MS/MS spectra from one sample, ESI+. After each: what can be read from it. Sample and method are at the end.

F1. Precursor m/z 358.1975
[70.0658, 15](C4H8N+) [72.0814, 11](C4H10N+) [83.0497, 16](C5H7O+) [84.0813, 5](C5H10N+) [86.0970, 57](C5H12N+) [93.0340, 20](C6H5O+) [100.0761, 44](C5H10NO+) [101.0237, 8](C4H5O3+) [102.0918, 8](C5H12NO+) [111.0444, 100](C6H7O2+) [116.0709, 50](C5H10NO2+) [145.0495, 8](C6H9O4+) [153.0546, 18](C8H9O3+) [258.1700, 24](C13H24NO4+)
Annotation: Likely formula C16H27N3O6 ([M+H]+, ion C16H28N3O6+). This scan alone may not settle the call. Estimated probability 0.92. Retention time: 8.5 min.

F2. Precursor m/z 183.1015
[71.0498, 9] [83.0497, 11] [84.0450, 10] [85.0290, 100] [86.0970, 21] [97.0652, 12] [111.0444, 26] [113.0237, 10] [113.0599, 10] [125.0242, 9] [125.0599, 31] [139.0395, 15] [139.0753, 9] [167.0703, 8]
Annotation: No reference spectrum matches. Formula: undetermined. Small ions: 139.0395 C7H7O3+, 125.0599 C7H9O2+, 125.0242 C6H5O3+, 113.0599 C6H9O2+, 113.0237 C5H5O3+, 111.0444 C6H7O2+, 97.0652 C6H9O+, 85.0290 C4H5O2+, 83.0497 C5H7O+, 71.0498 C4H7O+. Retention time: 8.5 min.

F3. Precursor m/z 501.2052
[72.0815, 4](C4H10N+) [83.0497, 1](C5H7O+) [100.0761, 13](C5H10NO+) [102.0917, 6](C5H12NO+) [111.0443, 2](C6H7O2+) [168.0630, 8](C6H11NNaO3+) [211.0576, 4] [212.1282, 1](C11H18NO3+) [258.1333, 2](C12H20NO5+) [296.1103, 2](C12H19NNaO6+) [299.0911, 2](C17H15O5+) [338.1208, 4](C14H21NNaO7+) [356.1314, 27](C14H23NNaO8+) [501.2056, 100](C20H34N2NaO11+ precursor)
Annotation: Likely formula C20H34N2O11 ([M+Na]+, ion C20H34N2NaO11+). Estimated probability 0.73. Retention time: 8.5 min.

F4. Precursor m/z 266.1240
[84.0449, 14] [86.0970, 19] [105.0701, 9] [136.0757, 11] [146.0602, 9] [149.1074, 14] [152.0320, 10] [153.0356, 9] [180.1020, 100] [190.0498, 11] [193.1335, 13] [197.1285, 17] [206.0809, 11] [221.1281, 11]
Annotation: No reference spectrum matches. Tentative formulas, best first: C10H20NO7+, score 0.13. Small ions: 86.0970 C5H12N+, 84.0449 C4H6NO+. Commonly read as 86.0970 (leucine or isoleucine immonium), though other structures fit. Retention time: 8.5 min.

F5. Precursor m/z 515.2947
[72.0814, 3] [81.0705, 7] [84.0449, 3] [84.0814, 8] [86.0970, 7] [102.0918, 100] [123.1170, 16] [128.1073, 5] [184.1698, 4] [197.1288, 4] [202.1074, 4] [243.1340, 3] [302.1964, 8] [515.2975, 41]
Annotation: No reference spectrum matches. Formula: undetermined. Small ions: 123.1170 C9H15+, 102.0918 C5H12NO+, 86.0970 C5H12N+, 84.0814 C5H10N+, 81.0705 C6H9+. Retention time: 8.5 min.

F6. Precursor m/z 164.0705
[83.0497, 86](C5H7O+) [85.0290, 85](C4H5O2+) [91.0547, 31](C7H7+) [95.0496, 19](C6H7O+) [103.0394, 26] [105.0702, 16](C8H9+) [109.0652, 15](C7H9O+) [111.0443, 42](C6H7O2+) [119.0858, 34] [122.0840, 100] [123.0443, 16](C7H7O2+) [123.0807, 73] [129.0547, 27] [147.0805, 20]
Annotation: Ion formula probably C9H10NO2+. This scan alone may not settle the call. Estimated probability 0.84. Retention time: 8.5 min.

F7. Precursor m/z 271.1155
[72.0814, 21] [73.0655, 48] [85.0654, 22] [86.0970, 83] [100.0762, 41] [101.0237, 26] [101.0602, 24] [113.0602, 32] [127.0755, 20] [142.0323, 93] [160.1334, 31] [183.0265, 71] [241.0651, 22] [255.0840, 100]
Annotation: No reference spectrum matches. Formula: undetermined. Small ions: 127.0755 C7H11O2+, 113.0602 C6H9O2+, 101.0602 C5H9O2+, 101.0237 C4H5O3+, 100.0762 C5H10NO+, 86.0970 C5H12N+, 85.0654 C5H9O+, 73.0655 C4H9O+, 72.0814 C4H10N+. Commonly read as 86.0970 (leucine or isoleucine immonium), though other structures fit. Retention time: 8.6 min.

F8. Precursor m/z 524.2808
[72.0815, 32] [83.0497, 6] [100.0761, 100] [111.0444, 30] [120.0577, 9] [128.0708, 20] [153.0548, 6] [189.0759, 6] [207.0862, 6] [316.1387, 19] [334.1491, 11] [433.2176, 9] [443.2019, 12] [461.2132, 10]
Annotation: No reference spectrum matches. Formula: undetermined. Small ions: 153.0548 C8H9O3+, 128.0708 C6H10NO2+, 111.0444 C6H7O2+, 100.0761 C5H10NO+, 83.0497 C5H7O+, 72.0815 C4H10N+. Retention time: 8.6 min.

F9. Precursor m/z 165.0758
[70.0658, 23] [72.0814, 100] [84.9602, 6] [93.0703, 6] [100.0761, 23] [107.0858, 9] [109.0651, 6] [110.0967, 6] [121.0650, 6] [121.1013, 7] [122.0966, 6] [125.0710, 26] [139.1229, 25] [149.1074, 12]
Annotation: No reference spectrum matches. Formula: undetermined. Small ions: 110.0967 C7H12N+, 100.0761 C5H10NO+, 72.0814 C4H10N+, 70.0658 C4H8N+. Commonly read as 70.0658 (proline immonium), though other structures fit. Retention time: 8.6 min.

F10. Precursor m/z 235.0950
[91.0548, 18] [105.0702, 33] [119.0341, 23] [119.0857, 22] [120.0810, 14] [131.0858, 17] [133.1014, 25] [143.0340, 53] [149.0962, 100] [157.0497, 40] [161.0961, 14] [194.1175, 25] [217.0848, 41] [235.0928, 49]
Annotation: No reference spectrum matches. Tentative formulas, best first: C11H16NaO4+, score 0.08. Losses from the precursor: H2O to 217.0848, C2H2O3 to 161.0961. Small ions: 149.0962 C10H13O+, 133.1014 C10H13+, 131.0858 C10H11+, 119.0857 C9H11+, 105.0702 C8H9+, 91.0548 C7H7+. Commonly read as 91.0548 (benzyl or tropylium), though other structures fit. Retention time: 8.6 min.

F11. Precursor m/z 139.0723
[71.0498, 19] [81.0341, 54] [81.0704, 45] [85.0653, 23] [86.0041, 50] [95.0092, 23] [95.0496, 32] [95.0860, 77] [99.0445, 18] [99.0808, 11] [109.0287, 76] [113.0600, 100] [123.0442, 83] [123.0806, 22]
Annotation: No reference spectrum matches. Formula: undetermined. Small ions: 99.0808 C6H11O+, 85.0653 C5H9O+, 71.0498 C4H7O+. Retention time: 8.6 min.

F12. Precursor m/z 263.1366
[108.0423, 33](C4H7NNaO+) [109.0263, 1](C4H6NaO2+) [112.0760, 6](C6H10NO+) [134.0577, 13](C6H9NNaO+) [152.0682, 23](C6H11NNaO2+) [175.0870, 1] [208.0466, 1] [219.1106, 2](C10H16N2NaO2+) [263.1366, 100](C12H20N2NaO3+ precursor)
Annotation: Ion formula probably C12H20N2NaO3+. Estimated probability 0.70. Retention time: 8.6 min.
Chance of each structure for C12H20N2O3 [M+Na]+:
  1-[1-[1-(2-oxopyrrolidin-1-yl)ethoxy]ethyl]pyrrolidin-2-one, CC(OC(C)N1CCCC1=O)N1CCCC1=O: 0.28
  C=C(C)C(=O)NC(C)OC(C)NC(=O)C(=C)C: 0.07
  none of these: 0.65

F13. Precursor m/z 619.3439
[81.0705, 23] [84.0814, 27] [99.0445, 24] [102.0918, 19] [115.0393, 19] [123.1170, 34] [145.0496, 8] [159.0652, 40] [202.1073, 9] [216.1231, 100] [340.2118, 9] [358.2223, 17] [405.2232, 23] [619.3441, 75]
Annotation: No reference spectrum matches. Tentative formulas, best first: C29H51N2O12+, score 0.29. Small ions: 123.1170 C9H15+, 115.0393 C5H7O3+, 102.0918 C5H12NO+, 99.0445 C5H7O2+, 84.0814 C5H10N+, 81.0705 C6H9+. Commonly read as 84.0814 (lysine or pipecolate immonium), though other structures fit. Retention time: 8.6 min.

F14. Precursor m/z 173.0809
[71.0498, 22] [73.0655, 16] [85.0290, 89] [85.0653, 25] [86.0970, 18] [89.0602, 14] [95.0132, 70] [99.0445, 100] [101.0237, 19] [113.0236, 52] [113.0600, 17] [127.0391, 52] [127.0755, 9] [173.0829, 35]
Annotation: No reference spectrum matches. Formula: undetermined. Losses from the precursor: C2H6O to 127.0391, C2H4O2 to 113.0600. Small ions: 127.0755 C7H11O2+, 127.0391 C6H7O3+, 113.0600 C6H9O2+, 113.0236 C5H5O3+, 101.0237 C4H5O3+, 99.0445 C5H7O2+, 89.0602 C4H9O2+, 85.0653 C5H9O+, 85.0290 C4H5O2+, 73.0655 C4H9O+, 71.0498 C4H7O+. Retention time: 8.6 min.

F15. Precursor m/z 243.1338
[72.0814, 25](C4H10N+) [84.0450, 61](C4H6NO+) [85.0482, 23] [86.0488, 11] [86.0970, 100](C5H12N+) [87.1002, 32] [88.1034, 9] [114.0552, 16](C5H8NO2+) [118.0865, 10](C5H12NO2+) [132.1020, 29](C6H14NO2+) [133.1055, 16] [134.1067, 21] [197.1285, 15](C10H17N2O2+) [199.1339, 29]
Annotation: Likely formula C11H18N2O4 ([M+H]+, ion C11H19N2O4+). Estimated probability 0.83. Retention time: 8.6 min.
Chance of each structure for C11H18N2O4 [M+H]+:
  Pyroglutamylleucine, CC(C)CC(NC(=O)C1CCC(=O)N1)C(=O)O: 0.09
  PyroglutamylIsoleucine, CCC(C)C(NC(=O)C1CCC(=O)N1)C(=O)O: 0.03
  none of these: 0.88

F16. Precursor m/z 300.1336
[70.0658, 7](C4H8N+) [83.0497, 8](C5H7O+) [85.0290, 6](C4H5O2+) [86.0970, 9](C5H12N+) [91.0547, 6](C7H7+) [98.0605, 5](C5H8NO+) [111.0444, 6](C6H7O2+) [119.0494, 100](C8H7O+) [129.0548, 8](C6H9O3+) [152.0708, 8](C8H10NO2+) [169.0606, 12](C7H9N2O3+) [237.1235, 9] [255.1338, 10] [283.1294, 14]
Annotation: Ion formula probably C16H18N3O3+. This ion alone may not settle the call. Estimated probability 0.54. Retention time: 8.6 min.

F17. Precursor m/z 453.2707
[70.0658, 13](C4H8N+) [84.0450, 11](C4H6NO+) [86.0970, 24](C5H12N+) [98.0603, 2] [114.0918, 2] [132.1020, 12](C6H14NO2+) [138.1278, 5](C9H16N+) [155.1542, 3] [176.0703, 3] [183.1493, 10](C10H19N2O+) [197.1284, 15](C10H17N2O2+) [211.1442, 100](C11H19N2O2+) [225.1233, 2] [243.1340, 20](C11H19N2O4+)
Annotation: Ion formula probably C22H37N4O6+. Estimated probability 0.68. Retention time: 8.7 min.

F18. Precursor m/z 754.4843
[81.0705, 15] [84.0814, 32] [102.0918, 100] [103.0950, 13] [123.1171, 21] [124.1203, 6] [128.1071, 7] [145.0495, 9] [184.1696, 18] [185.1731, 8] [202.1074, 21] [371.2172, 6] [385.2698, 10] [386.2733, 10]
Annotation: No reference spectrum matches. Formula: undetermined. Small ions: 128.1071 C7H14NO+, 123.1171 C9H15+, 102.0918 C5H12NO+, 84.0814 C5H10N+, 81.0705 C6H9+. Commonly read as 84.0814 (lysine or pipecolate immonium), though other structures fit. Retention time: 8.7 min.

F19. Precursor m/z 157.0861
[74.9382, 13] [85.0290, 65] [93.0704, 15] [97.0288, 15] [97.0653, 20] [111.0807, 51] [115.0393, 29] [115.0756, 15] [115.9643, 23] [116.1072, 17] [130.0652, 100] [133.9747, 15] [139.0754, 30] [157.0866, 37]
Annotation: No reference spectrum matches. Formula: undetermined. Losses from the precursor: H2O to 139.0754, C3H6 to 115.0393, CH2O2 to 111.0807, C2H4O2 to 97.0653. Small ions: 115.0756 C6H11O2+, 115.0393 C5H7O3+, 111.0807 C7H11O+, 97.0653 C6H9O+, 97.0288 C5H5O2+, 93.0704 C7H9+, 85.0290 C4H5O2+. Retention time: 8.7 min.

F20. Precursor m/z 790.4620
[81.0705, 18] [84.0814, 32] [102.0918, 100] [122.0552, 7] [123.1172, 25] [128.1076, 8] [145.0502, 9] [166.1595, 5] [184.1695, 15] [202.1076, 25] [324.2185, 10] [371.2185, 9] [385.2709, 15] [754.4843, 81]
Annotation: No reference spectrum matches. Formula: undetermined. Small ions: 166.1595 C11H20N+, 128.1076 C7H14NO+, 123.1172 C9H15+, 102.0918 C5H12NO+, 84.0814 C5H10N+, 81.0705 C6H9+. Commonly read as 84.0814 (lysine or pipecolate immonium), though other structures fit. Retention time: 8.7 min.

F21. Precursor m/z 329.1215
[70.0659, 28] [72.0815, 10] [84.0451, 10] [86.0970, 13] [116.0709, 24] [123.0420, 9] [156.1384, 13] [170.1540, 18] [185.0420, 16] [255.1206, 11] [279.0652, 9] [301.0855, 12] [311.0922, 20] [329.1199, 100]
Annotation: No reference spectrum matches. Formula: undetermined. Losses from the precursor: C2H2O3 to 255.1206. Small ions: 116.0709 C5H10NO2+, 86.0970 C5H12N+, 84.0451 C4H6NO+, 72.0815 C4H10N+, 70.0659 C4H8N+. Commonly read as 86.0970 (leucine or isoleucine immonium), 84.0451 (glutamate or glutamine fragment), 70.0659 (proline immonium), though other structures fit. Retention time: 8.7 min.

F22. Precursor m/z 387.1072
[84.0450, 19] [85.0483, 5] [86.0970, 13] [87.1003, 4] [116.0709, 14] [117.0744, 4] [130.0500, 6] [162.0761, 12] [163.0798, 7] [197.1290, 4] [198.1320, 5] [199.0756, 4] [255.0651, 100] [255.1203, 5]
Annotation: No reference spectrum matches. Formula: undetermined. Losses from the precursor: C5H8O4 to 255.0651. Small ions: 130.0500 C5H8NO3+, 116.0709 C5H10NO2+, 86.0970 C5H12N+, 84.0450 C4H6NO+. Commonly read as 84.0450 (glutamate or glutamine fragment), though other structures fit. Retention time: 8.7 min.

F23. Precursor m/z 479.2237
[72.0815, 30](C4H10N+) [73.0848, 7] [83.0497, 7](C5H7O+) [100.0761, 100](C5H10NO+) [101.0794, 31] [111.0444, 36](C6H7O2+) [112.0477, 14] [128.0708, 16](C6H10NO2+) [129.0547, 4](C6H9O3+) [129.0742, 6] [153.0546, 7](C8H9O3+) [189.0759, 5](C8H13O5+) [317.1422, 8] [444.2056, 7]
Annotation: Ion formula probably C20H35N2O11+. This ion alone may not settle the call. Estimated probability 0.68. Retention time: 8.8 min.

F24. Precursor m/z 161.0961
[79.0548, 21](C6H7+) [85.0112, 22] [91.0547, 35](C7H7+) [93.0704, 19](C7H9+) [99.0268, 100] [107.0859, 30](C8H11+) [117.0700, 47](C9H9+) [119.0857, 18](C9H11+) [121.1014, 16] [122.0603, 17] [135.0806, 30](C9H11O+) [145.0649, 39](C10H9O+) [145.0762, 22] [146.0220, 19]
Annotation: Composition C11H13O+; not identified further. Estimated probability 1.00. Retention time: 8.8 min.
Chance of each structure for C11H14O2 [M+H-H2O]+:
  Methyl isoeugenol, CC=Cc1ccc(OC)c(OC)c1: 0.13
  none of these: 0.87

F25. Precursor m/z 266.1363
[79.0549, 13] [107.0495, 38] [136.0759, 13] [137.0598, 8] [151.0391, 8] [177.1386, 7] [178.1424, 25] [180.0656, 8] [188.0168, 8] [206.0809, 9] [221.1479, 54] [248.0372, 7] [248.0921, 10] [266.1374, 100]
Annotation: Ion formula probably C12H21NNaO4+. This scan alone may not settle the call. Retention time: 8.8 min.

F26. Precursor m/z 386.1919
[84.0450, 90](C4H6NO+) [86.0970, 65](C5H12N+) [102.0553, 11](C4H8NO2+) [116.0709, 72](C5H10NO2+) [129.0660, 16](C5H9N2O2+) [130.0500, 32](C5H8NO3+) [132.1020, 15](C6H14NO2+) [145.0496, 8](C6H9O4+) [162.0761, 100](C6H12NO4+) [167.0815, 7](C8H11N2O2+) [195.0765, 11](C9H11N2O3+) [197.1285, 39](C10H17N2O2+) [211.1077, 7](C10H15N2O3+) [227.1025, 7](C10H15N2O4+)
Annotation: Likely formula C17H27N3O7 ([M+H]+, ion C17H28N3O7+). Estimated probability 0.77. Retention time: 8.8 min.

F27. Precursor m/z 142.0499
[70.0658, 3](C4H8N+) [72.0815, 6] [80.0501, 3](C5H6N+) [82.0658, 1] [83.0861, 5] [84.0450, 3](C4H6NO+) [96.0448, 1](C5H6NO+) [98.0605, 20](C5H8NO+) [100.0761, 7] [114.0376, 1] [114.0553, 3](C5H8NO2+) [114.0916, 1] [118.9676, 3] [142.0499, 100](C6H8NO3+ precursor)
Annotation: Composition C6H8NO3+; not identified further. This scan alone may not settle the call. Estimated probability 0.96. Retention time: 8.8 min.
Chance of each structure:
  O=C1CCC(C(=O)OCO)N1 as [M+H-H2O]+ (in silico): 0.15
  3,6,7,7a-tetrahydropyrrolo[1,2-c][1,3]oxazole-1,5-dione, O=C1OCN2C(=O)CCC12 as [M+H]+: 0.04
  none of these: 0.81

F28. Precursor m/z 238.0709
[81.0341, 6](C5H5O+) [84.0450, 32](C4H6NO+) [91.0548, 3] [96.0449, 7](C5H6NO+) [107.0495, 6](C7H7O+) [114.0553, 71](C5H8NO2+) [136.0758, 8](C8H10NO+) [142.0500, 100](C6H8NO3+) [160.0605, 3] [164.0706, 21](C9H10NO2+) [170.0447, 6](C7H8NO4+) [178.0865, 3] [192.0658, 8](C10H10NO3+) [238.0713, 10](C11H12NO5+ precursor)
Annotation: [M+H]+ of C11H11NO5; best candidate, uncertain: O=C(CN1C(=O)CCC1C(=O)O)c1ccco1. Class: Carboxylic acids and derivatives. Estimated probability 0.67. Retention time: 8.8 min.
Chance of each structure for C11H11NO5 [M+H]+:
  O=C(CN1C(=O)CCC1C(=O)O)c1ccco1: 0.67
  none of these: 0.33

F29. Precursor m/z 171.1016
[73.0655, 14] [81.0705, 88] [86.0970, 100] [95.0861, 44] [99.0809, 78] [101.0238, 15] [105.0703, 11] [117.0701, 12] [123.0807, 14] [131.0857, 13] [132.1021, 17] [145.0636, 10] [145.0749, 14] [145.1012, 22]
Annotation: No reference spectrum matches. Formula: undetermined. Losses from the precursor: 3 H2O to 117.0701. Small ions: 123.0807 C8H11O+, 105.0703 C8H9+, 101.0238 C4H5O3+, 99.0809 C6H11O+, 95.0861 C7H11+, 81.0705 C6H9+, 73.0655 C4H9O+. Retention time: 8.8 min.

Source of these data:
Study organism: Streptomyces
Instrument: Q Exactive
Study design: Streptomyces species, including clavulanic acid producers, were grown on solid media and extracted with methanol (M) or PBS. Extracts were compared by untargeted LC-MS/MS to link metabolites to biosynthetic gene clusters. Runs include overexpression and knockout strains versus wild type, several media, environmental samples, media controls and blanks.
Extract: methanol
Dataset: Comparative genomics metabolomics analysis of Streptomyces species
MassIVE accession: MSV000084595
